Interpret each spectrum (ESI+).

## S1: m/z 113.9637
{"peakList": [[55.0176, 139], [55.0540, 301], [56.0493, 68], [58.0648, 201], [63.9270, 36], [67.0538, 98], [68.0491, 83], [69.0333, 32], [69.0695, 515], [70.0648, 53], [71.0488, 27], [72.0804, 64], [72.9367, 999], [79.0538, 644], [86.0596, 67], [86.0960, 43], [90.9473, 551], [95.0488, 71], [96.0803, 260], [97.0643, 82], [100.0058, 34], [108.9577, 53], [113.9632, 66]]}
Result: Formula: undetermined. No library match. Retention 8.6 min.

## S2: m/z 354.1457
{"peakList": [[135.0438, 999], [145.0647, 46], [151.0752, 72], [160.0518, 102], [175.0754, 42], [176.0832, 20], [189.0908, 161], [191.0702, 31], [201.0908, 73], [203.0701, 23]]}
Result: Small ions: 151.0752 C9H11O2+. Candidate ion formulas, none certain: C16H21FN3O5+ (score 0.65, explains 100%); C19H20N3O4+ (score 0.31, explains 100%). If right, neutral C16H20FN3O5, [M+H]+. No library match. Retention 8.6 min.

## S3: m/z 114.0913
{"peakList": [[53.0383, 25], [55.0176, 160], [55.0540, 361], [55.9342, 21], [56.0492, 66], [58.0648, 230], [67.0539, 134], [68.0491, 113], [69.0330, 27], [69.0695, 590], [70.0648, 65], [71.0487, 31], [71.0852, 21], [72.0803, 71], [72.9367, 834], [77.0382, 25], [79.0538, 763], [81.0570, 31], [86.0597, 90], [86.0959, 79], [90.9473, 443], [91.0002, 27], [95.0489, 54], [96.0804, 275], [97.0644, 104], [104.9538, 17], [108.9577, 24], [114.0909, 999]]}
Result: Ion C6H12NO+, likely [M+H]+ of C6H11NO; structure open. Estimated probability 0.79. Retention 8.6 min.
Structure candidates, most likely first: Caprolactam, OC1=NCCCCC1 as [M+H]+: 12%; Aminocaproic acid, NCCCCCC(=O)O as [M+H-H2O]+: 4%; Leucine, CC(C)CC(N)C(=O)O as [M+H-H2O]+: 4%; 3-iminohexan-2-one, CCCC(=N)C(C)=O as [M+H]+: 3%; not listed: 77%
Peak assignments: 114.0909: C6H12NO+ precursor; 97.0644: C6H9O+; 96.0804: C6H10N+; 86.0959: C5H12N+; 86.0597: C4H8NO+; 79.0538: C6H7+; 72.0803: C4H10N+; 70.0648: C4H8N+; 69.0695: C5H9+; 68.0491: C4H6N+; 67.0539: C5H7+; 58.0648: C3H8N+; 56.0492: C3H6N+; 55.0540: C4H7+; 55.0176: C3H3O+

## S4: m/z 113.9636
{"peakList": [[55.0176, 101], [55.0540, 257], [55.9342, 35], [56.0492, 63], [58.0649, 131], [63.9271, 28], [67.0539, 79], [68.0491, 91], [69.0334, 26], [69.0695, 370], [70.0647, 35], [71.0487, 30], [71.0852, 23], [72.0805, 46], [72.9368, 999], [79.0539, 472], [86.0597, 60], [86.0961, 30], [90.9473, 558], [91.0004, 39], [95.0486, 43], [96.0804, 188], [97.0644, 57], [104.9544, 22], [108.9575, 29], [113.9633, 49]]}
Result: Formula: undetermined. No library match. Retention 8.7 min.

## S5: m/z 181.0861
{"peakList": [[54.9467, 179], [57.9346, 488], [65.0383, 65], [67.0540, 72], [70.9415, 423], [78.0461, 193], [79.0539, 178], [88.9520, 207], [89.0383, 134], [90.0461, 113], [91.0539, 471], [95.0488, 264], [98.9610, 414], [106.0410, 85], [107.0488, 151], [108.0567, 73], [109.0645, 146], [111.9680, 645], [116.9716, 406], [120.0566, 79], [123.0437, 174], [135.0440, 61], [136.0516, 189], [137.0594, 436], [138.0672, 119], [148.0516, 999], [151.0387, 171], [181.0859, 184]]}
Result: Tentatively 3,4,5-Trimethoxybenzyl alcohol, COc1cc(CO)cc(OC)c1OC or a related isomer (C10H14O4, [M+H-H2O]+). Estimated probability 0.52. Retention 8.7 min.
Structure candidates for C10H14O4 [M+H-H2O]+, most likely first: 3,4,5-Trimethoxybenzyl alcohol, COc1cc(CO)cc(OC)c1OC: 48%; not listed: 52%
Peak assignments: 181.0859: C10H13O3+ precursor; 151.0387: C8H7O3+; 148.0516: C9H8O2+•; 138.0672: C8H10O2+•; 137.0594: C8H9O2+; 136.0516: C8H8O2+•; 135.0440: C8H7O2+; 123.0437: C7H7O2+; 109.0645: C7H9O+; 107.0488: C7H7O+; 95.0488: C6H7O+; 91.0539: C7H7+; 90.0461: C7H6+•; 89.0383: C7H5+; 79.0539: C6H7+; 78.0461: C6H6+•; 67.0540: C5H7+; 65.0383: C5H5+

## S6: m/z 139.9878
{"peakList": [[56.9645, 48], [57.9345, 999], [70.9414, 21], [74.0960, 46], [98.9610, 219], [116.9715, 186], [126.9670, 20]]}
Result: Likely inorganic or metal-containing ion. Estimated probability 0.80. Retention 8.7 min.

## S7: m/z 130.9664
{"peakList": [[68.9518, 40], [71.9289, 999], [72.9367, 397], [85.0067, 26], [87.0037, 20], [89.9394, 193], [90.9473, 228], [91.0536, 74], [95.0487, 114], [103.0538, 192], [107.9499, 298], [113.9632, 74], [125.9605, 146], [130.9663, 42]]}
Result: Likely inorganic or metal-containing ion. Estimated probability 0.80. Retention 8.7 min.

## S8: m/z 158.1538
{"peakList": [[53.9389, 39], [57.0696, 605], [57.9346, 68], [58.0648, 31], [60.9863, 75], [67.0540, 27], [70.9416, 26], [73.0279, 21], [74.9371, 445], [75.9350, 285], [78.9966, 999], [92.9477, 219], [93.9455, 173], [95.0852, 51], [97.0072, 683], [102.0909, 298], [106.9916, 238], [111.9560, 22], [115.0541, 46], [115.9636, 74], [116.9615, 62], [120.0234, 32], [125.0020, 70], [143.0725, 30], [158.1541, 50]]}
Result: Best ion formula, uncertain: C9H20NO+. Much of the strong signal is not assigned to this ion. Retention 8.7 min.

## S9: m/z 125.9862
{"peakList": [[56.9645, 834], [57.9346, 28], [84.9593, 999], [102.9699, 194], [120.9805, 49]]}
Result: Reads as calcium adduct ion (CaC3H4NO2+). Estimated probability 0.65. Retention 8.7 min.

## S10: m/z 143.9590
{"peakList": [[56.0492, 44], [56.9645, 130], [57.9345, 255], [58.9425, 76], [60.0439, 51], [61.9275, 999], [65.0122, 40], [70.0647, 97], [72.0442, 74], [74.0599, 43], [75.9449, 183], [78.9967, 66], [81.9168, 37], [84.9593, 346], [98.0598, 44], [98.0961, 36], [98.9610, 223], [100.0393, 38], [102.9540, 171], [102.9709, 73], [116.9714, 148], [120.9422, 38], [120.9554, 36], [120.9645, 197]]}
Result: Likely inorganic or metal-containing ion. Estimated probability 0.80. Retention 8.8 min.

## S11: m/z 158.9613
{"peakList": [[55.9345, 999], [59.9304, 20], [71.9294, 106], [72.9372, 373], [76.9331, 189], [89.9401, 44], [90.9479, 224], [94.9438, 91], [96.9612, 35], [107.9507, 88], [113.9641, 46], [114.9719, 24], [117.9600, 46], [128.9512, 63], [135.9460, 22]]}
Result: Likely inorganic or metal-containing ion. Estimated probability 0.80. Retention 8.8 min.

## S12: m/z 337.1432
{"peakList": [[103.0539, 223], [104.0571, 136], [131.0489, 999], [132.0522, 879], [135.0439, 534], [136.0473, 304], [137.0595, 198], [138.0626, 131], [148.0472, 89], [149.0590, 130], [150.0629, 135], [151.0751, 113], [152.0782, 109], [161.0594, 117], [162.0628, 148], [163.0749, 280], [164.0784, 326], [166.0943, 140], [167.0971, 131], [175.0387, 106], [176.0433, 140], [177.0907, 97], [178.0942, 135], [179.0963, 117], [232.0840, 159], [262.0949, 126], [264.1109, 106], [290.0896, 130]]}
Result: Composition C21H21O4+; not identified further. A better scan would help confirm this. Much of the strong signal is not assigned to this ion. Retention 8.8 min.

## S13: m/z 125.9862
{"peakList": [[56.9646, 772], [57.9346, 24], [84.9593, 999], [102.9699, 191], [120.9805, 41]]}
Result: Reads as calcium adduct ion (CaC3H4NO2+). Estimated probability 0.65. Retention 8.8 min.

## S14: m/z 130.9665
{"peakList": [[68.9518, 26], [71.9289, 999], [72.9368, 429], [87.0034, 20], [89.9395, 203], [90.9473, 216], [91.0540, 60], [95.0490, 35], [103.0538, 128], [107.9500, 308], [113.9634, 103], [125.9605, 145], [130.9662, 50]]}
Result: Likely inorganic or metal-containing ion. Estimated probability 0.80. Retention 8.8 min.

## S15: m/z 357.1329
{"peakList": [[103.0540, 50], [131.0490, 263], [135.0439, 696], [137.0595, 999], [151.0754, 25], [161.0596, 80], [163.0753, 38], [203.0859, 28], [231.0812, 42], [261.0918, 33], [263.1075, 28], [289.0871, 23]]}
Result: Tentatively Haplomyrfolin, COc1cc(CC2COC(=O)C2Cc2ccc3c(c2)OCO3)ccc1O or a related isomer (C20H20O6, [M+H]+). Likely class: Furanoid lignans. Estimated probability 0.52. Retention 8.8 min.
Structure candidates for C20H20O6 [M+H]+, most likely first: Pluviatolide, COc1cc(CC2C(=O)OCC2Cc2ccc3c(c2)OCO3)ccc1O: 21%; Haplomyrfolin, COc1cc(CC2COC(=O)C2Cc2ccc3c(c2)OCO3)ccc1O: 12%; not listed: 67%
Peak assignments: 161.0596: C10H9O2+; 137.0595: C8H9O2+; 135.0439: C8H7O2+; 131.0490: C9H7O+; 103.0540: C8H7+

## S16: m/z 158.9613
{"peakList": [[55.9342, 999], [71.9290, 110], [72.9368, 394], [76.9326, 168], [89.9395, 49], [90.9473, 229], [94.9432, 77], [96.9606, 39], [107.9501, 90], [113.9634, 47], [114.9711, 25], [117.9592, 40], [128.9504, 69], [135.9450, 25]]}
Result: Likely inorganic or metal-containing ion. Estimated probability 0.80. Retention 8.8 min.

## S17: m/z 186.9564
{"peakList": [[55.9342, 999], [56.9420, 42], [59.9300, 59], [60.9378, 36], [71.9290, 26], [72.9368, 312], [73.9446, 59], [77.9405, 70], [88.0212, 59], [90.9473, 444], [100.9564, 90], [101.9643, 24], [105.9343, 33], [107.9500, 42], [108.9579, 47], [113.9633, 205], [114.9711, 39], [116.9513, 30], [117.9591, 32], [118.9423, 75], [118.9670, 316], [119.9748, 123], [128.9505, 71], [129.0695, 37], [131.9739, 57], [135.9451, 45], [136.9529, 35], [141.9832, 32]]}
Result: Likely inorganic or metal-containing ion. Estimated probability 0.80. Retention 8.8 min.

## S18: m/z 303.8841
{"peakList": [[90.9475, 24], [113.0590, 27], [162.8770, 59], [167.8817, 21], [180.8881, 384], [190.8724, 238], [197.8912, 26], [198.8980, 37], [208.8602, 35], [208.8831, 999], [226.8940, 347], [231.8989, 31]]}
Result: Likely inorganic or metal-containing ion. Estimated probability 0.80. Retention 8.8 min.

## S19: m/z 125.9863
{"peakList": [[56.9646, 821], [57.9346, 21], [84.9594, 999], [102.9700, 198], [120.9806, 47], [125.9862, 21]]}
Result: Reads as calcium adduct ion (CaC3H4NO2+). Estimated probability 0.65. Retention 8.8 min.

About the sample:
Species: Piper nigrum
Preparation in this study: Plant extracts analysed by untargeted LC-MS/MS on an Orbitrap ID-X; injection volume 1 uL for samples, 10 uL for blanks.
This injection: method: Orbitrap ID-X, LC-MS/MS
Title: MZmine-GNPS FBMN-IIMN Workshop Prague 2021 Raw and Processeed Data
